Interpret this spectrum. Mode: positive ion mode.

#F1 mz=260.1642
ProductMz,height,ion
260.1644,100,C16H22NO2+ (precursor)
175.0623,59,
94.0636,5,C6H8N+ (loss of C10H14O2)
176.0723,5,
118.0634,4,
188.0708,4,C11H10NO2+ (loss of C5H12)
189.0828,4,
What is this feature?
C16H22NO2+; most likely C16H21NO2 as [M+H]+. No structure assigned. Class: Quinolines and derivatives. A better scan would help confirm this. Observed at 539 s.
Candidates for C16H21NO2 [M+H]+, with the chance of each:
  2-heptyl-3-hydroxy-4(1H)-Quinolone, CCCCCCCc1nc2ccccc2c(O)c1O, p=42%
  2-heptan-2-yl-3-hydroxy-1H-quinolin-4-one, CCCCCC(C)c1[nH]c2ccccc2c(=O)c1O, p=5%
  not listed, p=53%

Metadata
MS platform: impact
Run details: medium: SCFM1 artificial sputum medium; run type: medium control; setting: static 24-well plate, 37 C; time: 72 h
Data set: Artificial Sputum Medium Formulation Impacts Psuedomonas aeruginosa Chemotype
